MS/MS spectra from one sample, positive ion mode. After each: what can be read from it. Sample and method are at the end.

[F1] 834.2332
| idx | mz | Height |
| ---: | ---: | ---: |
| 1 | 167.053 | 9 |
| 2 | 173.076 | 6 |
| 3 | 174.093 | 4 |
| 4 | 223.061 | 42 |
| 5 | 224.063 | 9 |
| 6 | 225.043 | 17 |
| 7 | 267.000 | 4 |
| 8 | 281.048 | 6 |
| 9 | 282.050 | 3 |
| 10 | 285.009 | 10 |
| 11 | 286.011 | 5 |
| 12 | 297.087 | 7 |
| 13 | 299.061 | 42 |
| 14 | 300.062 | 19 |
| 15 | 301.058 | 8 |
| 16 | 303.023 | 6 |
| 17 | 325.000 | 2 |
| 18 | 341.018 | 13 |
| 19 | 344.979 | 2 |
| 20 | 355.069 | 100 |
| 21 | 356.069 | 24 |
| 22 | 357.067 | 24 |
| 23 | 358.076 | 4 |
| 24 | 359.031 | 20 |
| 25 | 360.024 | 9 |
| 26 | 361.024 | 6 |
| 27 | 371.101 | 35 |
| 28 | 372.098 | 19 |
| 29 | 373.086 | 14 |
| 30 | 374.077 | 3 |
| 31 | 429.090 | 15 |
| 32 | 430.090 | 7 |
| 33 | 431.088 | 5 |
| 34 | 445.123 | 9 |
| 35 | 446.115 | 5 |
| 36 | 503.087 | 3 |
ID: Reads as siloxane background ion. Retention 12.8 min.

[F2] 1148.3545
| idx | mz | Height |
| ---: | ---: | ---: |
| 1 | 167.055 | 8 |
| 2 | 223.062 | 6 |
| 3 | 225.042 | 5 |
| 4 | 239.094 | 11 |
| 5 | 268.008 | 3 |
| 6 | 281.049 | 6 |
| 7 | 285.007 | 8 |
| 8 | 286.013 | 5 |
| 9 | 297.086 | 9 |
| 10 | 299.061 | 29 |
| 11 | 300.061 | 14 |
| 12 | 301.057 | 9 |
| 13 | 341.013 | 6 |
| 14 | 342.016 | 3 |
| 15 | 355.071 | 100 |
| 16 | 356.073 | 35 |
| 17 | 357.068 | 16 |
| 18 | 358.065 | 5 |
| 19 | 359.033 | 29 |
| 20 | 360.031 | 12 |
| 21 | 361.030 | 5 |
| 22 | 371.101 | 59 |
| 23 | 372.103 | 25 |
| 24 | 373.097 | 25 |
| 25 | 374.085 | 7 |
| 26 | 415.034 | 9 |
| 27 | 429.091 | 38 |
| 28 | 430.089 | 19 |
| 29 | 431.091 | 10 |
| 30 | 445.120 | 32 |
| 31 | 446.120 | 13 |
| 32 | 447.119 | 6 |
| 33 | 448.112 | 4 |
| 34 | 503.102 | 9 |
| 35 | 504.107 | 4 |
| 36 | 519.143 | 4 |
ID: Reads as siloxane background ion. Retention 12.4 min.

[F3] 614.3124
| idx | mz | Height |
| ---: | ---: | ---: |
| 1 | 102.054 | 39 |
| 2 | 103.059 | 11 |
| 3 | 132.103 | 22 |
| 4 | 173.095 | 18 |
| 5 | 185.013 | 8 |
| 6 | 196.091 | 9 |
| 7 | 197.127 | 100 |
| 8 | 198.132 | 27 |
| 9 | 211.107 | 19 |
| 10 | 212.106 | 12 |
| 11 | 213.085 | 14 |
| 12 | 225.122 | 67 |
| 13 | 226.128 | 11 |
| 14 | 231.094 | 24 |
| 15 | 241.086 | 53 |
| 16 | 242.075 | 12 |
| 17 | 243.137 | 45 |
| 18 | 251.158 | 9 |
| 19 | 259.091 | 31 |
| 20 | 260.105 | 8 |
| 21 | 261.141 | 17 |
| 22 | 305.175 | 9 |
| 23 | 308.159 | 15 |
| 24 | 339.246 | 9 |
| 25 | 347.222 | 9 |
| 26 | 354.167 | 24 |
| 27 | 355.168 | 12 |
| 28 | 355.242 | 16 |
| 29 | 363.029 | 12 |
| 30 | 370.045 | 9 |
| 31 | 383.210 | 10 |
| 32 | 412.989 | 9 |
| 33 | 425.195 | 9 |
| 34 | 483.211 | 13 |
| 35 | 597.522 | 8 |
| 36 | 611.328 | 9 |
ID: Fragments with one fitting formula: 132.103 C6H14NO2+, 102.054 C4H8NO2+. Retention 10.5 min.

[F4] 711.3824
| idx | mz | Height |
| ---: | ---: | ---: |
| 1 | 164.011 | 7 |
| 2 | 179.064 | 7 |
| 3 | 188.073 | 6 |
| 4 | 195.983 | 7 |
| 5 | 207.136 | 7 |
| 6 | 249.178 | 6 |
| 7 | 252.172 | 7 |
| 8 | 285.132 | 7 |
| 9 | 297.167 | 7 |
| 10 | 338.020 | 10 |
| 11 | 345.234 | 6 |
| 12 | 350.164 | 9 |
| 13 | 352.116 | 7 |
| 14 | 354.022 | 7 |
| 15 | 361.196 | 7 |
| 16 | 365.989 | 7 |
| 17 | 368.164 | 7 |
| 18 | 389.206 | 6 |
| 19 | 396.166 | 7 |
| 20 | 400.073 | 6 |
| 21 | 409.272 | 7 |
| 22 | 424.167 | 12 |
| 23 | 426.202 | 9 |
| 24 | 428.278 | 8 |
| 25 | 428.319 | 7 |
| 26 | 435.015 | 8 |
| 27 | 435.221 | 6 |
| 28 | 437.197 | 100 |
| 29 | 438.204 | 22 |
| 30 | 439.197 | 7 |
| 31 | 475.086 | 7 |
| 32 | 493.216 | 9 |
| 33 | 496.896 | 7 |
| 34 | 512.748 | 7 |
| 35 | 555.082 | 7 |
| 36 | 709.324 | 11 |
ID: Unknown. Retention 10.7 min.

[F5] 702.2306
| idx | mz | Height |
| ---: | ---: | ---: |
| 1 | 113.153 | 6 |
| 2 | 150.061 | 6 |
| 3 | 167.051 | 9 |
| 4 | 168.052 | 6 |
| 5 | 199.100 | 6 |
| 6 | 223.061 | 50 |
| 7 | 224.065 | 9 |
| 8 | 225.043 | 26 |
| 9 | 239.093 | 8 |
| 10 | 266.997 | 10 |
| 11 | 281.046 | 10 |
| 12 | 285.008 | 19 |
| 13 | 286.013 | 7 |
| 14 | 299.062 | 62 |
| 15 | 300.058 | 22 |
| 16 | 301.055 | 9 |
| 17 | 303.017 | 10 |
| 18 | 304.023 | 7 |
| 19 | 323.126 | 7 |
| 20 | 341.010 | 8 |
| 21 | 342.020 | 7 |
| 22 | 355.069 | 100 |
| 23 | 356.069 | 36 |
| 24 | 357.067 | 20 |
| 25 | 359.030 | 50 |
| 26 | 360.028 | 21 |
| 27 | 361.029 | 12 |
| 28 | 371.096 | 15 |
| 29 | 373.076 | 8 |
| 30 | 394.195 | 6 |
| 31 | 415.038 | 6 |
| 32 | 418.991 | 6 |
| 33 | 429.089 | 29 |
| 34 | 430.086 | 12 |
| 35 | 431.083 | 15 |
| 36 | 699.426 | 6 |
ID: Reads as siloxane background ion. Retention 11.9 min.

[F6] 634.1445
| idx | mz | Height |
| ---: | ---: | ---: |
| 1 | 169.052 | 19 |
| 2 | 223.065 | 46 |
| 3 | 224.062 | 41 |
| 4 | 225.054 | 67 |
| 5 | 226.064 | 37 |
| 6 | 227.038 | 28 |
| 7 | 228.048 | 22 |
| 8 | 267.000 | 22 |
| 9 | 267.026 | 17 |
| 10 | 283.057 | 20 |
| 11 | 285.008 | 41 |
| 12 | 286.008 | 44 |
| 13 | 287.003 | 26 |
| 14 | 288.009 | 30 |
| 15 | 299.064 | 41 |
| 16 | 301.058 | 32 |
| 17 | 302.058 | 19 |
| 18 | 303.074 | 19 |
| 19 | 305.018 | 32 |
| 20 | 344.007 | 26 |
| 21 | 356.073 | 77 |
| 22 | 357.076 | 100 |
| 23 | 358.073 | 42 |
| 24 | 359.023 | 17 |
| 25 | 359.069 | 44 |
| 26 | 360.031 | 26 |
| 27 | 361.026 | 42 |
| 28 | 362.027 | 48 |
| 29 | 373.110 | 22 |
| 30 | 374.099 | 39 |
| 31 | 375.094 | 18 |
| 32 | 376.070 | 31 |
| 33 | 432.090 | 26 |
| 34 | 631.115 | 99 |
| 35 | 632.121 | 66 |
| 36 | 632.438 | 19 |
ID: Ranked ion formulas (unconfirmed): C28H28NO16+ (score 0.19, explains 100%). Retention 12.4 min.

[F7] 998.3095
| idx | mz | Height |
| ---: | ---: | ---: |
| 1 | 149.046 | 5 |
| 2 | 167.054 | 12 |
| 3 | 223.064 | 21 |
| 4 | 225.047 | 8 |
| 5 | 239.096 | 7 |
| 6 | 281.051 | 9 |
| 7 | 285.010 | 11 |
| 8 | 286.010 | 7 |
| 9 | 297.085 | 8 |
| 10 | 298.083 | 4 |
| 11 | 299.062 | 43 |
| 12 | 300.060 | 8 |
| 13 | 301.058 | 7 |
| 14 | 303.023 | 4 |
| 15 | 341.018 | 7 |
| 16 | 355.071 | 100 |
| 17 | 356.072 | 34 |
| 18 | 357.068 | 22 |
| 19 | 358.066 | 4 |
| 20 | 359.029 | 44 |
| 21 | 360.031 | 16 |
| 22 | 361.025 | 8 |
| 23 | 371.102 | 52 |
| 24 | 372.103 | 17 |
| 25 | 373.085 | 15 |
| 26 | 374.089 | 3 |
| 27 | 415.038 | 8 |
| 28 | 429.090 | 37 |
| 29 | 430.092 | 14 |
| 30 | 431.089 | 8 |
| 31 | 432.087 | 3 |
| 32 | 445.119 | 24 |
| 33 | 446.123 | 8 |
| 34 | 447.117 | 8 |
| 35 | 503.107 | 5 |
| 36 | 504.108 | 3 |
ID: Reads as siloxane background ion. Retention 13.4 min.

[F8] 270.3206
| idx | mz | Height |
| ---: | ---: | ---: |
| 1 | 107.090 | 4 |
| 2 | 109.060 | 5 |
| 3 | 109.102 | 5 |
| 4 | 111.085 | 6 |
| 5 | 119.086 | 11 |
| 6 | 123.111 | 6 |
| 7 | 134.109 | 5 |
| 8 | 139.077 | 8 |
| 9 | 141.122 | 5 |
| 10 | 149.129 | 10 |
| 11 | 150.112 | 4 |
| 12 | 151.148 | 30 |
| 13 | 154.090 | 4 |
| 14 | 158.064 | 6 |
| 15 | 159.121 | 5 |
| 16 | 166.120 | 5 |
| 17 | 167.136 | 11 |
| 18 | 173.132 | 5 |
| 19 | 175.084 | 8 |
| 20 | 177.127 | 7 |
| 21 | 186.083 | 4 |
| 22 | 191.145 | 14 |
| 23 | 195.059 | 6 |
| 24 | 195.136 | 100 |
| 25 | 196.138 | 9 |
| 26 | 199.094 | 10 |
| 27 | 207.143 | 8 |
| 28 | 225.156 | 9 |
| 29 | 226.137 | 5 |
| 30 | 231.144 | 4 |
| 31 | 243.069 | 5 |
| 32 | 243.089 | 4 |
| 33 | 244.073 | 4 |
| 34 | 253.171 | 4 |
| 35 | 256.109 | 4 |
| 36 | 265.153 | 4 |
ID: Not annotated. Retention 10.5 min.

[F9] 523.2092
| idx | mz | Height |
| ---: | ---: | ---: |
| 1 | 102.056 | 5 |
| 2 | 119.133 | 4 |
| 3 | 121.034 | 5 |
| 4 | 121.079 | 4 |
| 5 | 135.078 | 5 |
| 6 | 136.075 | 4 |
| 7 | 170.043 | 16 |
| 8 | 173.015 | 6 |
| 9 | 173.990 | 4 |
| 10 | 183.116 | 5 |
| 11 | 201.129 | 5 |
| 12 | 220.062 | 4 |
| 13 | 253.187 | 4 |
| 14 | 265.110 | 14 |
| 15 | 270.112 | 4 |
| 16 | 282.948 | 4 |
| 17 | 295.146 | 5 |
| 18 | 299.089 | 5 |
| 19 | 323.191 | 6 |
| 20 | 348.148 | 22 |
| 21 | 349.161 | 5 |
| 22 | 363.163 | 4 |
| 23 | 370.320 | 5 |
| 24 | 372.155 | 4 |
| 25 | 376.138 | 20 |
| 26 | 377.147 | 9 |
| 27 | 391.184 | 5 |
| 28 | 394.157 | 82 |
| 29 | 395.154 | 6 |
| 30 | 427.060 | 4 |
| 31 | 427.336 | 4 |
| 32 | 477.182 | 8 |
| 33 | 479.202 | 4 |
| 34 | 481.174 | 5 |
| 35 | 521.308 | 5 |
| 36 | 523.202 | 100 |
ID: Mass differences fit C6H10O4 to 377.147. Fragments with one fitting formula: 102.056 C4H8NO2+. Retention 10.4 min.

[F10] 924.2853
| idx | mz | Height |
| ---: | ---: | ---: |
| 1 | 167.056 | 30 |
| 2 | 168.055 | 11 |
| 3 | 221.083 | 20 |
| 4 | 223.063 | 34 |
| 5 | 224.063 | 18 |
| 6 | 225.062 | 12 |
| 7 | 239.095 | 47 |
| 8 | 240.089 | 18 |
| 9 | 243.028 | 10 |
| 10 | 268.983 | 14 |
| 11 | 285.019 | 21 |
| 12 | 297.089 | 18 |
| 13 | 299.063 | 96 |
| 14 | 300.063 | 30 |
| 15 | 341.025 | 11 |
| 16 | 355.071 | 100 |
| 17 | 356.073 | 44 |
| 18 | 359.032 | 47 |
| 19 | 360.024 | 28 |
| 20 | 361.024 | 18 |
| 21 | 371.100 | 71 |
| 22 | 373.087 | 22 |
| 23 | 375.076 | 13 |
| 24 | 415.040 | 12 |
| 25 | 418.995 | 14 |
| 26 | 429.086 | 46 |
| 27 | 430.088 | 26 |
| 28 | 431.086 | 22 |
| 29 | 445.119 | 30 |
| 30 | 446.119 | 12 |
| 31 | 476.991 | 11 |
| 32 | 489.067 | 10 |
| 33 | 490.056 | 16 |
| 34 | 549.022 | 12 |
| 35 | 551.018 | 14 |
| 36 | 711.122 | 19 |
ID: Reads as siloxane background ion. Retention 13.5 min.

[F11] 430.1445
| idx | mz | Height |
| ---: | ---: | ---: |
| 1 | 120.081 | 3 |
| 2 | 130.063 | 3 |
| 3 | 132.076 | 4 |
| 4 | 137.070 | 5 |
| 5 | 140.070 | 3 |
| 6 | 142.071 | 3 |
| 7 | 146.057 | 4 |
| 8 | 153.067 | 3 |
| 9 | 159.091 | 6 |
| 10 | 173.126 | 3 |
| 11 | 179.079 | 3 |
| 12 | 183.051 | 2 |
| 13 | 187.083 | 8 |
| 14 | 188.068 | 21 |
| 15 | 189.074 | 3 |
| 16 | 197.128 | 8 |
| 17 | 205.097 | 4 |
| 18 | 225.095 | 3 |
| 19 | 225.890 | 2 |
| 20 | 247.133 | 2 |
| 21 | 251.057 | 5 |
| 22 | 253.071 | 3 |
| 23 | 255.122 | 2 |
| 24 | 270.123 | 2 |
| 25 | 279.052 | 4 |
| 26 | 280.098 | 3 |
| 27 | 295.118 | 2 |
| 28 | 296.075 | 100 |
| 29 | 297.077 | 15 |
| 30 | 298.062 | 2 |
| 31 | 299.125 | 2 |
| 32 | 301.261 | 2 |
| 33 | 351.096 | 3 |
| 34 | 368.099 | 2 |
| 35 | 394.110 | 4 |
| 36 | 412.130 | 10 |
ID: Ranked ion formulas (unconfirmed): C21H24N3O5S+ (score 0.32, explains 96%). Retention 10.0 min.

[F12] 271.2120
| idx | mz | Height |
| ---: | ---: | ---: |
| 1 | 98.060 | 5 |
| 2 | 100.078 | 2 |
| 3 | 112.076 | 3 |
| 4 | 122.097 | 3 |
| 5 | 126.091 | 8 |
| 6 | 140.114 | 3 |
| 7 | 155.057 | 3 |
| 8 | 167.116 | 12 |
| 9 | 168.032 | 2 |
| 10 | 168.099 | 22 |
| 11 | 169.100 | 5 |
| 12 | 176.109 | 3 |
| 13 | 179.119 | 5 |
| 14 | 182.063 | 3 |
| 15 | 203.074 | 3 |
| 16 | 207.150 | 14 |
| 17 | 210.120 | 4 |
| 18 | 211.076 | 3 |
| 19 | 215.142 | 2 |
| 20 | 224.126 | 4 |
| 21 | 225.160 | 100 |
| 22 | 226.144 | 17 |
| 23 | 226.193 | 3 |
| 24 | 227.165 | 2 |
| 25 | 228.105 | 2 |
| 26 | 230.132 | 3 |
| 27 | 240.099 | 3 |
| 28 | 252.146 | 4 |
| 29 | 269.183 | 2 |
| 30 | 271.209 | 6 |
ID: Ranked ion formulas (unconfirmed): C13H27N4O2+ (score 0.23, explains 63%). Retention 13.1 min.

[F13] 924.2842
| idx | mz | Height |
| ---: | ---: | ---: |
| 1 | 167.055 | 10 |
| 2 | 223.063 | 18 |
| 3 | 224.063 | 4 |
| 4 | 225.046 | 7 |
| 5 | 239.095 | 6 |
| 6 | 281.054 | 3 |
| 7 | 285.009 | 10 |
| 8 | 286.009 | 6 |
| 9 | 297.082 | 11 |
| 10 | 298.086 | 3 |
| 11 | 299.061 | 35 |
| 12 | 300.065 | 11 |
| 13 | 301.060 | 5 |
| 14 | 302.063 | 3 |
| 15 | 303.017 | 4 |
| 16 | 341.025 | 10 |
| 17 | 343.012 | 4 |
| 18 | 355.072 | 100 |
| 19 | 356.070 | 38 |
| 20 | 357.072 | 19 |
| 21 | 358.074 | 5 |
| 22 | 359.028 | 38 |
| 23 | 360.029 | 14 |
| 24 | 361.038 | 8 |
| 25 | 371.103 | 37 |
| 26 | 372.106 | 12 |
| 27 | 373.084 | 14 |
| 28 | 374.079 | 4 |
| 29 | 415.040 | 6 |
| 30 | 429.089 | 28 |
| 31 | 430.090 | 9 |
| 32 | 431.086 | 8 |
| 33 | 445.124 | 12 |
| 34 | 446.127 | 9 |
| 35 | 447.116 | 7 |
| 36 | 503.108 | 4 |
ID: Reads as siloxane background ion. Retention 11.5 min.

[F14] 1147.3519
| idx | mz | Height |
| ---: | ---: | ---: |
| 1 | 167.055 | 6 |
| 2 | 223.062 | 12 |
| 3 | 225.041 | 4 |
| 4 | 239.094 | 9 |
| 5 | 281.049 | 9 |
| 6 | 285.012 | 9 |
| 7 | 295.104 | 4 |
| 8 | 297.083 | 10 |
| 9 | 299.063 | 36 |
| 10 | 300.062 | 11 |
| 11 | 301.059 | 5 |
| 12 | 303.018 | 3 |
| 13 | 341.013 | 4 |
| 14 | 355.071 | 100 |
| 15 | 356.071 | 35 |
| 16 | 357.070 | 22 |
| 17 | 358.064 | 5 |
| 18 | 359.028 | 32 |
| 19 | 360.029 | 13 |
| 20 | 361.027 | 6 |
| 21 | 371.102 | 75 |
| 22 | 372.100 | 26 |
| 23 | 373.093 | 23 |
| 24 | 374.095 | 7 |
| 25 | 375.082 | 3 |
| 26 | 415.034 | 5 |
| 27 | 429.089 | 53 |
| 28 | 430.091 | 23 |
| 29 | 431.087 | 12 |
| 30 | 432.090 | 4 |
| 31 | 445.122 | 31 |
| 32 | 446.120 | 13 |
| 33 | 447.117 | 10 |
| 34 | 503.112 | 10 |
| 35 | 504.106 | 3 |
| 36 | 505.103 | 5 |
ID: Reads as siloxane background ion. Retention 12.5 min.

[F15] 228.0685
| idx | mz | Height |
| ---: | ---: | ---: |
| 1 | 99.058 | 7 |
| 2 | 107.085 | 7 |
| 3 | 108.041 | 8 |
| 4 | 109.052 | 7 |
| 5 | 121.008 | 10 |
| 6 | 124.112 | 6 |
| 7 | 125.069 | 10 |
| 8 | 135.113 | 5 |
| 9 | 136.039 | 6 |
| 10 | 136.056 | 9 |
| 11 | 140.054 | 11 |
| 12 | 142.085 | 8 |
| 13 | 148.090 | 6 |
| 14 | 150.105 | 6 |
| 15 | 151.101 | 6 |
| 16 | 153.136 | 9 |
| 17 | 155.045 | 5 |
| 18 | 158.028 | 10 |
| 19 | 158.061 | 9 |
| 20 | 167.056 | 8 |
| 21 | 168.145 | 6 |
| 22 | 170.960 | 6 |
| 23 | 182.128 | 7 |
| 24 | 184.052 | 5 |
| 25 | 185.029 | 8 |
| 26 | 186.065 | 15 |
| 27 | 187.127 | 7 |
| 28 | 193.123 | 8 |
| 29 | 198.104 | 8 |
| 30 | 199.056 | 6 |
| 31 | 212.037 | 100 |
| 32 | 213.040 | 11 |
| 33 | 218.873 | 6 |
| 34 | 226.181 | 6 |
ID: Ranked ion formulas (unconfirmed): C10H14NO3S+ (score 0.23, explains 50%). Retention 10.1 min.

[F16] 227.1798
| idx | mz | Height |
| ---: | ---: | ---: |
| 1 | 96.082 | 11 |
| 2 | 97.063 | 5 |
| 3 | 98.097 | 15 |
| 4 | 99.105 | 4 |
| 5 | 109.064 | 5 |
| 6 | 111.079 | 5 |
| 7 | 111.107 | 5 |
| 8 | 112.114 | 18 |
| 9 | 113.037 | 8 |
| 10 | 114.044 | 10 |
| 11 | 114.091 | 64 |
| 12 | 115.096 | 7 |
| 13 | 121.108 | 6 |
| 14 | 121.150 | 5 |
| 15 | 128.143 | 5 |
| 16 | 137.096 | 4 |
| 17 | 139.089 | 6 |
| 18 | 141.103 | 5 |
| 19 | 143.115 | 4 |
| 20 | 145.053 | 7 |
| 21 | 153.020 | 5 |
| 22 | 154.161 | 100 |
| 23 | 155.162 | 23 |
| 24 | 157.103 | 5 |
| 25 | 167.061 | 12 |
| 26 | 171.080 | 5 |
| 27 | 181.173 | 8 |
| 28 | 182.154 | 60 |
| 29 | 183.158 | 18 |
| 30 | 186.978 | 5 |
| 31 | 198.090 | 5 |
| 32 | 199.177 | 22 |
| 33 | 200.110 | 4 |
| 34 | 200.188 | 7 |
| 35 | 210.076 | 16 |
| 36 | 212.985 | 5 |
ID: Possibly a dimer of the ion at 114.091. Retention 9.9 min.

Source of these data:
Source given for the study: Colostethus panamansis
Mass spectrometer: maXis
This injection: medium: R2A broth; extract: ethyl acetate; setting: dorsal skin
Title: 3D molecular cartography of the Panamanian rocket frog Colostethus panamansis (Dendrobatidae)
